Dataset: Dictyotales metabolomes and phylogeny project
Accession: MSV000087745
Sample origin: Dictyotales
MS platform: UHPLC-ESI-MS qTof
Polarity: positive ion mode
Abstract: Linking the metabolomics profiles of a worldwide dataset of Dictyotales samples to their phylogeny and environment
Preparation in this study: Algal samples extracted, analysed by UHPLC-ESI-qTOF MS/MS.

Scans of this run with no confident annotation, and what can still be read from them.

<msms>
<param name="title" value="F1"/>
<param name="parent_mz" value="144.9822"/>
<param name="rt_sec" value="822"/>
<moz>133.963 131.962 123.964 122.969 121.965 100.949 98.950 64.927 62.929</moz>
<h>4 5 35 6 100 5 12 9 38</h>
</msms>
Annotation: Likely inorganic or metal-containing ion. (p = 0.80)

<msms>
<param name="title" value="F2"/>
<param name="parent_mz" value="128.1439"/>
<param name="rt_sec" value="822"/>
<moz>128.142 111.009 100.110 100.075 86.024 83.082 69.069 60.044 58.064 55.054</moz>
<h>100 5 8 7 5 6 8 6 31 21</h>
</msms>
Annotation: Likely formula C8H17N ([M+H]+, ion C8H18N+). This scan alone may not settle the call. (p = 0.90).
Peak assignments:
  m/z 55.054 C4H7+ (loss of C4H11N)
  m/z 58.064 C3H8N+ (loss of C5H10)
  m/z 69.069 C5H9+ (loss of C3H9N)
  m/z 128.142 precursor

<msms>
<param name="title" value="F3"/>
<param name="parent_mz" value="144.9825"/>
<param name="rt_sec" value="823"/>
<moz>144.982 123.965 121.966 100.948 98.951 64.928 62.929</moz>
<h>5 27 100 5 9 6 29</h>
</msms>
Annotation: Likely inorganic or metal-containing ion. (p = 0.80)

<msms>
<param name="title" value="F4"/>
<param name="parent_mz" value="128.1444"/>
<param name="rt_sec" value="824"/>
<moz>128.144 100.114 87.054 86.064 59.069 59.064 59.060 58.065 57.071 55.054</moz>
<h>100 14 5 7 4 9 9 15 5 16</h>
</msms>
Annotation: Losses from the precursor: C2H4 to 100.114. Small ions: 58.065 C3H8N+, 55.054 C4H7+. No formula scored well. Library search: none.

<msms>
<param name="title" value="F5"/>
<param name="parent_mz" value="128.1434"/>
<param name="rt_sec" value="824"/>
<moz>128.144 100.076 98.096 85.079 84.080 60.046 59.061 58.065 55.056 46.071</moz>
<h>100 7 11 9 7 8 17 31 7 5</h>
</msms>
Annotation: The ion is C8H18N+. This scan alone may not settle the call.

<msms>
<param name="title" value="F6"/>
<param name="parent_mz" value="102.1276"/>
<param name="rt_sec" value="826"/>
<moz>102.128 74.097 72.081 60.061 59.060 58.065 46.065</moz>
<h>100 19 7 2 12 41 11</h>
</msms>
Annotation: Likely Triethylamine, CCN(CC)CC (C6H15N, [M+H]+). (p = 0.82).
Peak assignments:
  m/z 46.065 C2H8N+ (loss of C4H8)
  m/z 58.065 C3H8N+ (loss of C3H8)
  m/z 72.081 C4H10N+ (loss of C2H6)
  m/z 74.097 C4H12N+ (loss of C2H4)
  m/z 102.128 precursor
Chance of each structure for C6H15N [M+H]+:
  Triethylamine, CCN(CC)CC, p=82%
  not listed, p=18%

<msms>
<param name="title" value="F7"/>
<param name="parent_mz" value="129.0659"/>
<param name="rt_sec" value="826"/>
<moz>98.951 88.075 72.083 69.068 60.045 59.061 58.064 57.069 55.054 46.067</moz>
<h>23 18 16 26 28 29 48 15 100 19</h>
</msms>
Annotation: Likely formula C5H8N2O2 ([M+H]+, ion C5H9N2O2+). This scan alone may not settle the call. (p = 0.82).
Peak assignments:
  m/z 55.054 C4H7+ (loss of CH2N2O2)
  m/z 57.069 C4H9+ (loss of CN2O2)
  m/z 58.064 C3H8N+ (loss of C2HNO2)
  m/z 59.061 C2H7N2+ (loss of C3H2O2)
Chance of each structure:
  5,6-dihydro thymine, CC1CNC(=O)NC1=O as [M+H]+, p=17%
  1,3-dihydroxy-1,3-diazepan-2-one, O=C1N(O)CCCCN1O as [M+H-H2O]+, p=3%
  not listed, p=80%

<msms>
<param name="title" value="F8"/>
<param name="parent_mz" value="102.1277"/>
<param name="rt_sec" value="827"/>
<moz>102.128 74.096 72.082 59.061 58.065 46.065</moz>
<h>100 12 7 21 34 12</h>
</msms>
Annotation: Likely Triethylamine, CCN(CC)CC (C6H15N, [M+H]+). (p = 0.82).
Peak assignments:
  m/z 46.065 C2H8N+ (loss of C4H8)
  m/z 58.065 C3H8N+ (loss of C3H8)
  m/z 72.082 C4H10N+ (loss of C2H6)
  m/z 74.096 C4H12N+ (loss of C2H4)
  m/z 102.128 precursor
Chance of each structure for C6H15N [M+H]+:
  Triethylamine, CCN(CC)CC, p=82%
  not listed, p=18%

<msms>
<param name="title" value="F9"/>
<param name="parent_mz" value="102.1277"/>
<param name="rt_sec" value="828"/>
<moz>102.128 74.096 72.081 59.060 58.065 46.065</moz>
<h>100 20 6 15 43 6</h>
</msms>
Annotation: Likely Triethylamine, CCN(CC)CC (C6H15N, [M+H]+). Likely class: Organonitrogen compounds. (p = 0.82).
Peak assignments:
  m/z 46.065 C2H8N+ (loss of C4H8)
  m/z 58.065 C3H8N+ (loss of C3H8)
  m/z 72.081 C4H10N+ (loss of C2H6)
  m/z 74.096 C4H12N+ (loss of C2H4)
  m/z 102.128 precursor
Chance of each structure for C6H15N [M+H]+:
  Triethylamine, CCN(CC)CC, p=82%
  not listed, p=18%

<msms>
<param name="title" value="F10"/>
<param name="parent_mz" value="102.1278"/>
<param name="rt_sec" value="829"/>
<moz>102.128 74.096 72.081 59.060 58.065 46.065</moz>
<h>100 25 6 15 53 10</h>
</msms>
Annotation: Likely Triethylamine, CCN(CC)CC (C6H15N, [M+H]+). (p = 0.82).
Peak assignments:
  m/z 46.065 C2H8N+ (loss of C4H8)
  m/z 58.065 C3H8N+ (loss of C3H8)
  m/z 72.081 C4H10N+ (loss of C2H6)
  m/z 74.096 C4H12N+ (loss of C2H4)
  m/z 102.128 precursor
Chance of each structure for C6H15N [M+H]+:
  Triethylamine, CCN(CC)CC, p=82%
  not listed, p=18%

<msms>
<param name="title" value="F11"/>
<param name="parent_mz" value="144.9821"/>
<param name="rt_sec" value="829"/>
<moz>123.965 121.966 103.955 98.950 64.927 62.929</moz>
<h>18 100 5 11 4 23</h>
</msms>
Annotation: Likely inorganic or metal-containing ion. (p = 0.80)

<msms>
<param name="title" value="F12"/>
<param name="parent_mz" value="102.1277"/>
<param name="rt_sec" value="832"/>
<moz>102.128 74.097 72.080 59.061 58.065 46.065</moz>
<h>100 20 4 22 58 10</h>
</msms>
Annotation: Likely Triethylamine, CCN(CC)CC (C6H15N, [M+H]+). Likely class: Organonitrogen compounds. (p = 0.82).
Peak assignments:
  m/z 46.065 C2H8N+ (loss of C4H8)
  m/z 58.065 C3H8N+ (loss of C3H8)
  m/z 72.080 C4H10N+ (loss of C2H6)
  m/z 74.097 C4H12N+ (loss of C2H4)
  m/z 102.128 precursor
Chance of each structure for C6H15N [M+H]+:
  Triethylamine, CCN(CC)CC, p=82%
  not listed, p=18%

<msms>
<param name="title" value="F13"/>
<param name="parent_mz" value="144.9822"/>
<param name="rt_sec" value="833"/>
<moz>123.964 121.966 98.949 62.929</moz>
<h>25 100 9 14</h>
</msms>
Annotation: Likely inorganic or metal-containing ion. (p = 0.80)

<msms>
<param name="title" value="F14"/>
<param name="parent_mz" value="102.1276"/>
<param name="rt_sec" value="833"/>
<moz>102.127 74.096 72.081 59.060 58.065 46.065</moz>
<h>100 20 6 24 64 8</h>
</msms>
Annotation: Likely Triethylamine, CCN(CC)CC (C6H15N, [M+H]+). (p = 0.82).
Peak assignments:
  m/z 46.065 C2H8N+ (loss of C4H8)
  m/z 58.065 C3H8N+ (loss of C3H8)
  m/z 72.081 C4H10N+ (loss of C2H6)
  m/z 74.096 C4H12N+ (loss of C2H4)
  m/z 102.127 precursor
Chance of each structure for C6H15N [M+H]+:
  Triethylamine, CCN(CC)CC, p=82%
  not listed, p=18%

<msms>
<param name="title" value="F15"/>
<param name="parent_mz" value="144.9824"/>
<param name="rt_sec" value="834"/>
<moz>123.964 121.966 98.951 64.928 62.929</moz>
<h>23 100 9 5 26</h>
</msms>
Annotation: Likely inorganic or metal-containing ion. (p = 0.80)
